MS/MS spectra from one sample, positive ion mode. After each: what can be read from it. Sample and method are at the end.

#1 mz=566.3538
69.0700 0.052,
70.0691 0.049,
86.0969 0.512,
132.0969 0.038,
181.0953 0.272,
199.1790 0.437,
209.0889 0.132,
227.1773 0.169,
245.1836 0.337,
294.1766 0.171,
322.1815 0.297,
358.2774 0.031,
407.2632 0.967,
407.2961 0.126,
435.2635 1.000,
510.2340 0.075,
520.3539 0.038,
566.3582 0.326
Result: By mass alone: 86.0969 C5H12N+, 69.0700 C5H9+. Often a marker: 86.0969 (leucine or isoleucine immonium); isomers are possible. Elutes at 16.6 min.

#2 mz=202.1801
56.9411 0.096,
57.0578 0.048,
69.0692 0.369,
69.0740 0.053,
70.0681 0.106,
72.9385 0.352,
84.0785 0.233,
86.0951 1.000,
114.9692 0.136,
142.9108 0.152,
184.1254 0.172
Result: Best ion formula, uncertain: C11H24NO2+. This spectrum alone may not be enough to confirm it. Elutes at 16.6 min.

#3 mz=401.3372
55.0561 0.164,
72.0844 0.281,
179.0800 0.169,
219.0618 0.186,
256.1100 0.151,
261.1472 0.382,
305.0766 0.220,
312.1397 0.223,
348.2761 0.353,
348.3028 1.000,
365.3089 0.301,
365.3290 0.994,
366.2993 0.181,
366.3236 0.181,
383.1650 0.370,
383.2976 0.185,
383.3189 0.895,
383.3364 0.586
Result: Mass differences fit H2O + NH3 to 366.2993. Elutes at 16.6 min.

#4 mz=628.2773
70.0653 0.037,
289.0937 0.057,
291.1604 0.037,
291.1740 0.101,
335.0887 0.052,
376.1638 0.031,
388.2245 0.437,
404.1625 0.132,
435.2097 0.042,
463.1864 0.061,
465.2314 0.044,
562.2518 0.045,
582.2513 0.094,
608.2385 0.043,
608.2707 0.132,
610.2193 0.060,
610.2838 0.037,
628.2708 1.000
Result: Mass differences fit HF to 608.2707. By mass alone: 70.0653 C4H8N+. Elutes at 16.6 min.

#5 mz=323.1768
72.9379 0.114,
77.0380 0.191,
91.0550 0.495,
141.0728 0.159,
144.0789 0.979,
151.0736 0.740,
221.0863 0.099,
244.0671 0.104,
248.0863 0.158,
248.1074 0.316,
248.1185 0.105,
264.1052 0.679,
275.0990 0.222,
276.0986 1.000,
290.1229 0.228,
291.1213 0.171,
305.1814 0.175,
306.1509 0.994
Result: Mass differences fit NH3 to 306.1509, C3H9N to 264.1052. By mass alone: 91.0550 C7H7+. Often a marker: 91.0550 (benzyl or tropylium); isomers are possible. Elutes at 16.7 min.

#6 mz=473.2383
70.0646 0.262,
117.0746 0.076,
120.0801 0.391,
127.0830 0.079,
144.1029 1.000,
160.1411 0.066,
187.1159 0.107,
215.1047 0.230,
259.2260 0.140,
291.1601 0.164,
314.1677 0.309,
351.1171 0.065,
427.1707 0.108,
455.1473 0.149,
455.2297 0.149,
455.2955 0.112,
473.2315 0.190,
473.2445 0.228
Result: Mass differences fit H2O to 455.2297. By mass alone: 144.1029 C7H14NO2+, 70.0646 C4H8N+. Often a marker: 70.0646 (proline immonium); isomers are possible. Elutes at 16.7 min.

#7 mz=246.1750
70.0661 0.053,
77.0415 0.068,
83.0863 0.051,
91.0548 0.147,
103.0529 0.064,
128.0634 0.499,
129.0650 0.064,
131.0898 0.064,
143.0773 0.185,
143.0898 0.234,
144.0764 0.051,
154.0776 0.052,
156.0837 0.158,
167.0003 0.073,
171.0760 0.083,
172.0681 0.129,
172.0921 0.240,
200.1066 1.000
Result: By mass alone: 83.0863 C6H11+, 70.0661 C4H8N+. Elutes at 16.7 min.

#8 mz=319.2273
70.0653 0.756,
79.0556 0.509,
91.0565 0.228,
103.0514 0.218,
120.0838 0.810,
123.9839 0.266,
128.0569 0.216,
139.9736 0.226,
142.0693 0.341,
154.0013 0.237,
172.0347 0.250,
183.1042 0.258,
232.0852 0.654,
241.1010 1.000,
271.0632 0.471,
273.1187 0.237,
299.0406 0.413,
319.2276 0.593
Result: By mass alone: 70.0653 C4H8N+. Often a marker: 70.0653 (proline immonium); isomers are possible. Elutes at 16.7 min.

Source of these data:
Source given for the study: vinegar
Acquired on: Agilent 5977B,  TripleTOF5600
Run details: material: commercial vinegar
Project: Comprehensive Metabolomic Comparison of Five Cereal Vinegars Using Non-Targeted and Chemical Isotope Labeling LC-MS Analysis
Tags: GC-MS, LC-MS
Accession: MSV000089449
